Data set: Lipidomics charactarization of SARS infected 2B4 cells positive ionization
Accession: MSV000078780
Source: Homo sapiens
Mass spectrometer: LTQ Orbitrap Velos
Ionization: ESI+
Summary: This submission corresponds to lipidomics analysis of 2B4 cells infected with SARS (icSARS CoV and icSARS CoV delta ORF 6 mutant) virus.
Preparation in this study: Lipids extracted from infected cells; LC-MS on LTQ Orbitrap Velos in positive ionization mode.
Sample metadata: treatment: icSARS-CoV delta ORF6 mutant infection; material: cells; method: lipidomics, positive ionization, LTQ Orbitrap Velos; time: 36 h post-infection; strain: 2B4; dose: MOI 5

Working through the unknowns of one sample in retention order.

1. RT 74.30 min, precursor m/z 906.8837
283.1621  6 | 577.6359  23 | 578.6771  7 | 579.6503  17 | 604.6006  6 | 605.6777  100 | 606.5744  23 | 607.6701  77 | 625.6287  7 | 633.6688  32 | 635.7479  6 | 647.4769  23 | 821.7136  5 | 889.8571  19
Ion formula probably C58H116NO5+. A better scan would help confirm this.

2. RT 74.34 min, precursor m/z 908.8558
282.9750  4 | 551.5394  17 C36H71O3+ | 579.5679  45 C38H75O3+ | 607.6176  100 | 635.6328  47 C42H83O3+ | 649.6487  14 C43H85O3+
The ion is C57H114NO6+. Class: Glycerolipids. Estimated probability 1.00.

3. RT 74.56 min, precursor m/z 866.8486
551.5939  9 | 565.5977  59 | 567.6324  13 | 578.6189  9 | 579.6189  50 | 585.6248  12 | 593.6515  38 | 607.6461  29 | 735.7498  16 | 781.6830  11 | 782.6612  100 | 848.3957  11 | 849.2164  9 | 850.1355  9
Ion formula probably C55H112NO5+. A better scan would help confirm this.

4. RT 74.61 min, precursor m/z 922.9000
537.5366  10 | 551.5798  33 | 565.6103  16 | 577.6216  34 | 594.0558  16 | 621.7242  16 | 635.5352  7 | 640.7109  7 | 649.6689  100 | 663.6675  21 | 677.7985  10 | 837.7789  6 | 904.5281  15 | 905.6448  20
Ion formula probably C59H118NO5+. The selected precursor is its M+2 isotope peak.

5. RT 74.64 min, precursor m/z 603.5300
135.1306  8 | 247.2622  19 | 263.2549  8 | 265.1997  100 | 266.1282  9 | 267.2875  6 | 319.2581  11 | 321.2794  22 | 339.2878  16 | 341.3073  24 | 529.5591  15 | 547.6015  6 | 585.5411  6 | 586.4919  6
Ion formula probably C39H71O4+. A better scan would help confirm this.

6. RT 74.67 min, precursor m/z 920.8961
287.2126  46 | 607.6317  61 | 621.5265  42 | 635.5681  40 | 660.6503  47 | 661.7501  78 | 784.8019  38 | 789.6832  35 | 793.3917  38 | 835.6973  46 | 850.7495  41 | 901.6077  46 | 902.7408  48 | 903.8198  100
Ion formula probably C59H118NO5+. Much of the strong signal is not assigned to this ion.

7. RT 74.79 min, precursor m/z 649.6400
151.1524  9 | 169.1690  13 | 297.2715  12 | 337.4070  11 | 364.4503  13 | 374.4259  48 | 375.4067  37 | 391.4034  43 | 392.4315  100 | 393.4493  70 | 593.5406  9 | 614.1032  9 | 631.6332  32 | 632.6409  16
Fragments with one fitting formula: 169.1690 C10H21N2+.

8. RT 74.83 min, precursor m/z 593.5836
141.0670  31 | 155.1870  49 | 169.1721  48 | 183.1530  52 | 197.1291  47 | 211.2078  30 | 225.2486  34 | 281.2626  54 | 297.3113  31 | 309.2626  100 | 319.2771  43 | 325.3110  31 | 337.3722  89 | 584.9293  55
Ion formula probably C39H77O3+. A better scan would help confirm this. Much of the strong signal is not assigned to this ion.

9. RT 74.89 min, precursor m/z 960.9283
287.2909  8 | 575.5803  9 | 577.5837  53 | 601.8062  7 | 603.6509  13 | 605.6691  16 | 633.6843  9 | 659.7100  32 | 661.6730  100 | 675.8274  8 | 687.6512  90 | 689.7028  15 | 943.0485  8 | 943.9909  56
Ion formula probably C62H122NO5+. A better scan would help confirm this.

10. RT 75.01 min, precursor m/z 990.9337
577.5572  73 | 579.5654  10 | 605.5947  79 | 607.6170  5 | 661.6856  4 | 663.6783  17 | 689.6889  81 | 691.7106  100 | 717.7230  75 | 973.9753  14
Ion formula probably C63H124NO6+. A better scan would help confirm this.

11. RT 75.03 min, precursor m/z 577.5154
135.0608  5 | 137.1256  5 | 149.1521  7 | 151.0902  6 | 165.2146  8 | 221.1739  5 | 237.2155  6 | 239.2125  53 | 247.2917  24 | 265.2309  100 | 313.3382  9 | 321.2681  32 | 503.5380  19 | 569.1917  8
The ion is C37H69O4+. A better scan would help confirm this. Much of the strong signal is not assigned to this ion.

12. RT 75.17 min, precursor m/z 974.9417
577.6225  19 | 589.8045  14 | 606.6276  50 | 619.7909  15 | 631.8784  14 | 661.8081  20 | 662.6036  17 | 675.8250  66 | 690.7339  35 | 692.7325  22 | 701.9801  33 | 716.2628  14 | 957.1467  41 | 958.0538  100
Ion formula probably C63H124NO5+. A better scan would help confirm this.

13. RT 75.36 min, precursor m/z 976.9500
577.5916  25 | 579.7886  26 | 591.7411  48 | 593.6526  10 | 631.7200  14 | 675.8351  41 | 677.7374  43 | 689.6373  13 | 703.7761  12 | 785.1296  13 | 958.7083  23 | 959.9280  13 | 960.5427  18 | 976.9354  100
Ion formula probably C63H124NO5+. The selected precursor is its M+2 isotope peak.

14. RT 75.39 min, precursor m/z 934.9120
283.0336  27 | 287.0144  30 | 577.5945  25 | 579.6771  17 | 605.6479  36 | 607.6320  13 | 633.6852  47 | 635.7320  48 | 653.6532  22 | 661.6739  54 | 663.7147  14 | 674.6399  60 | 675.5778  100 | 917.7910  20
Ion formula probably C60H120NO5+. A better scan would help confirm this.

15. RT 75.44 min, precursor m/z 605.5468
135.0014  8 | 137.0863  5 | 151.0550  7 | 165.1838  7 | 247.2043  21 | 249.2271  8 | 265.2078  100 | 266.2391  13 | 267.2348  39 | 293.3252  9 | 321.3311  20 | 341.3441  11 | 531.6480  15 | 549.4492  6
Ion formula probably C39H73O4+. A better scan would help confirm this.

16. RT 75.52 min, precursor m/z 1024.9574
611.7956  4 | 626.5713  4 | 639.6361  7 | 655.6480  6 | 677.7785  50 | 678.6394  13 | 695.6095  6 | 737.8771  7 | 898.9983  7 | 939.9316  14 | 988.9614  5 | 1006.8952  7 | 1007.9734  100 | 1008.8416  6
Ion formula probably C67H126NO5+. A better scan would help confirm this.

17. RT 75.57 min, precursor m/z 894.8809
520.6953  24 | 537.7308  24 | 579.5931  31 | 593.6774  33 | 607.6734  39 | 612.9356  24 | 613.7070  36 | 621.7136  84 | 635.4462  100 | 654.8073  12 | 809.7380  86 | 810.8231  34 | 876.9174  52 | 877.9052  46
Ion formula probably C57H116NO5+. A better scan would help confirm this.

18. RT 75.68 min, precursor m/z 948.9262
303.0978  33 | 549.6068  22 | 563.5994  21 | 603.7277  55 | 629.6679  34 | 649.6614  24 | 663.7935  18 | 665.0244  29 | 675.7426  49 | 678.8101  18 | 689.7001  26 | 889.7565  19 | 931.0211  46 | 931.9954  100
Ion formula probably C61H122NO5+. A better scan would help confirm this.

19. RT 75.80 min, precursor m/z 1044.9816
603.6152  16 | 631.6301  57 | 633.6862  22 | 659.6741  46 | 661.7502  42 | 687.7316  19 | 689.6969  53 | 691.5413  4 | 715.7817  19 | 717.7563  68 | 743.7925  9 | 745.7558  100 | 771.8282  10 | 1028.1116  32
Ion formula probably C67H130NO6+. A better scan would help confirm this.

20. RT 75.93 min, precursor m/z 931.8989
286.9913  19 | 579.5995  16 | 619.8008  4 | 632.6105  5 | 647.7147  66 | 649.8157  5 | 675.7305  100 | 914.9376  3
Ion formula probably C61H119O5+. A better scan would help confirm this. Much of the strong signal is not assigned to this ion.

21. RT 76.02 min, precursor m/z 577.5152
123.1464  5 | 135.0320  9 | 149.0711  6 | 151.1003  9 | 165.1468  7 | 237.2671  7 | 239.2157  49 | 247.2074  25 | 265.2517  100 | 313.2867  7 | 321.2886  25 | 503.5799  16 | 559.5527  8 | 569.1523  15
Ion formula probably C37H69O4+.

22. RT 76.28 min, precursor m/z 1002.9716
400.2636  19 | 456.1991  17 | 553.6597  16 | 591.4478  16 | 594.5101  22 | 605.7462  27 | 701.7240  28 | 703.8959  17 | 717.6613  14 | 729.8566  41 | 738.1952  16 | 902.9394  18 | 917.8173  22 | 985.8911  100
Ion formula probably C65H128NO5+. A better scan would help confirm this.

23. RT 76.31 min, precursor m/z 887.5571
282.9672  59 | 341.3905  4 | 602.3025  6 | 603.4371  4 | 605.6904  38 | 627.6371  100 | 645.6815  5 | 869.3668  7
Ion formula probably C52H80NaO10+. A better scan would help confirm this. Much of the strong signal is not assigned to this ion.

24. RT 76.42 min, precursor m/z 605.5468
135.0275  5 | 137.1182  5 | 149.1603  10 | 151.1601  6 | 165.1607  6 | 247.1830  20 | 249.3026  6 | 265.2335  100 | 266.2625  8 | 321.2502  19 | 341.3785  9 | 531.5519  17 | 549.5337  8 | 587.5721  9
Ion formula probably C39H73O4+. A better scan would help confirm this.

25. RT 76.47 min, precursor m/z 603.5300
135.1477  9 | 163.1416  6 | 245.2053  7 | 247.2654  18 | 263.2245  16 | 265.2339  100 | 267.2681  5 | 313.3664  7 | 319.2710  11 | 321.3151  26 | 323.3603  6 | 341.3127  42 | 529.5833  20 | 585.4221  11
Ion formula probably C39H71O4+. A better scan would help confirm this. Much of the strong signal is not assigned to this ion.

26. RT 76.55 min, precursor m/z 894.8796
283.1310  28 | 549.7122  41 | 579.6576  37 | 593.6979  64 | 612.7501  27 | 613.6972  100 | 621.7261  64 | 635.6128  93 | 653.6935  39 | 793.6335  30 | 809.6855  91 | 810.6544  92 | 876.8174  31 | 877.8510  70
Ion formula probably C57H116NO5+. A better scan would help confirm this.

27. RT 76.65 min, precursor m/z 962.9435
551.7894  9 | 577.7045  48 | 579.6414  35 C40H83O+ | 605.5508  20 | 661.6639  42 | 662.8539  10 | 663.6877  86 | 689.7726  100 | 691.8051  12 | 703.7886  7 | 810.6648  7 | 881.5653  11 | 945.8206  50 | 962.9427  55 precursor
Ion formula probably C62H124NO5+. A better scan would help confirm this. Estimated probability 0.74.

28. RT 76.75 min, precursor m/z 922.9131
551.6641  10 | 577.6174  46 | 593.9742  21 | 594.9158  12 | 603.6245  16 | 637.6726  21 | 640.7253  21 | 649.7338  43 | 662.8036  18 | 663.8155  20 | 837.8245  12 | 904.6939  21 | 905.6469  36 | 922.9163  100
Ion formula probably C59H120NO5+. A better scan would help confirm this.

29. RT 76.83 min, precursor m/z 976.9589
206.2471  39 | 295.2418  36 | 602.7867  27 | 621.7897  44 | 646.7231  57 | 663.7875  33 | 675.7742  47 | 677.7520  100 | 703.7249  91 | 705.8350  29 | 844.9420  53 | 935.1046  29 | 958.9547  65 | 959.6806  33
Ion formula probably C63H126NO5+.
